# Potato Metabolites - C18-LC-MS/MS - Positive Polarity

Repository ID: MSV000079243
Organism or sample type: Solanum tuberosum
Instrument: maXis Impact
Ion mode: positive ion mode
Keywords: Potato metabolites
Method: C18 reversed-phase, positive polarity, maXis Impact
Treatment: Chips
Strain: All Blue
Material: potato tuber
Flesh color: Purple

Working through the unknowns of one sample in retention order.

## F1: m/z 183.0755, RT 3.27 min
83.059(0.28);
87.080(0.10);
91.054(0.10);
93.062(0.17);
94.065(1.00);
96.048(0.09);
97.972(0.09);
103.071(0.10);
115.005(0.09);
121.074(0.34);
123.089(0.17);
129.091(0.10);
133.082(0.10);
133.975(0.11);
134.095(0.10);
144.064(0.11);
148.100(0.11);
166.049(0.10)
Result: C8H11N2O3+; most likely C8H10N2O3 as [M+H]+. No structure assigned.

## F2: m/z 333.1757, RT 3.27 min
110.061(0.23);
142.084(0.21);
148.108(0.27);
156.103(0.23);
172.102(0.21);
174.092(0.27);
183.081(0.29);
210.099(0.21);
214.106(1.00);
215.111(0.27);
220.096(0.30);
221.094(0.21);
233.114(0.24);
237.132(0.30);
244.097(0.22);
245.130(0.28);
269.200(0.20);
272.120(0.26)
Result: By mass alone: 156.103 C8H14NO2+, 110.061 C6H8NO+. Formula: undetermined. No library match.

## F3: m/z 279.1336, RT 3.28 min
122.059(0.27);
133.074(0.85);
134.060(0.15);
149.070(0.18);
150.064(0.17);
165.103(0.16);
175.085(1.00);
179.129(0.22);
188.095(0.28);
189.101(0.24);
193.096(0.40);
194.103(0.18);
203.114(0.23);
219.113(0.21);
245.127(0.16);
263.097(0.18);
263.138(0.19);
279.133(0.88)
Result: Ion formula probably C14H19N2O4+. The call may need more than this one scan. Confidence 0.64.
Assigned peaks: m/z 279.133 C14H19N2O4+ (precursor); m/z 219.113 C12H15N2O2+ (loss of C2H4O2); m/z 193.096 C10H13N2O2+ (loss of C4H6O2); m/z 189.101 C11H13N2O+ (loss of C3H6O3); m/z 188.095 C11H12N2O+•; m/z 165.103 C9H13N2O+; m/z 149.070 C8H9N2O+; m/z 134.060 C8H8NO+

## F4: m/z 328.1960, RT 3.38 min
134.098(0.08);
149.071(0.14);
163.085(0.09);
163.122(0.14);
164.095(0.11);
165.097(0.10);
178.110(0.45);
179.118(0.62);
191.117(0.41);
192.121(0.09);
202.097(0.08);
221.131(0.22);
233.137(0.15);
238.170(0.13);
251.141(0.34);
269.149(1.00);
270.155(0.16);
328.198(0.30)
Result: Formula: undetermined. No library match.

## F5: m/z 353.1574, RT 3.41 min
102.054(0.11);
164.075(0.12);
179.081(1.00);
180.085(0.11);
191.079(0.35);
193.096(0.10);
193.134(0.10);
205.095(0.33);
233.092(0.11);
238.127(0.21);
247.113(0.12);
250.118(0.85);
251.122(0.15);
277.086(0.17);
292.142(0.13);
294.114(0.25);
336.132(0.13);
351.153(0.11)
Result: Losses from the precursor: NH3 to 336.132. By mass alone: 102.054 C4H8NO2+. Formula: undetermined. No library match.

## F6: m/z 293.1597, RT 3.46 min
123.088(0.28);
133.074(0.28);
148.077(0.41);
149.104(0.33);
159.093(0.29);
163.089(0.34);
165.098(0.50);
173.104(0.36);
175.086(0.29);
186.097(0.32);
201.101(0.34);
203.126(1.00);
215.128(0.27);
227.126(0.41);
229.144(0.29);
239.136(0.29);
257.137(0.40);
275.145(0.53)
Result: Losses from the precursor: 2 H2O to 257.137, CH2O2 + H2O to 229.144. Formula: undetermined. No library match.

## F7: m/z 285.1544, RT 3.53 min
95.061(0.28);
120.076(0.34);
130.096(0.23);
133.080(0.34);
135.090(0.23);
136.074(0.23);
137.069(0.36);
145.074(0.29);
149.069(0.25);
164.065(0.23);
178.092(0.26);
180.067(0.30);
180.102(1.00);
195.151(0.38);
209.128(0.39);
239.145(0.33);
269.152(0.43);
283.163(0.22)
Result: By mass alone: 130.096 C5H12N3O+, 95.061 C5H7N2+. Formula: undetermined. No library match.

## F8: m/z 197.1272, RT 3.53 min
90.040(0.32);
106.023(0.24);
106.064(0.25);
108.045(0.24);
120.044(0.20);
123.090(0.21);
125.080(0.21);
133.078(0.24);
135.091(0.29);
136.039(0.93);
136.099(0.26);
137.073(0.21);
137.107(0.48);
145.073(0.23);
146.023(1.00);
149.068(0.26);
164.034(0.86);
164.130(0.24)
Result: Losses from the precursor: C2H4O2 to 137.107, C3H9NO2 to 106.064. By mass alone: 137.107 C8H13N2+, 135.091 C8H11N2+. Formula: undetermined. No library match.
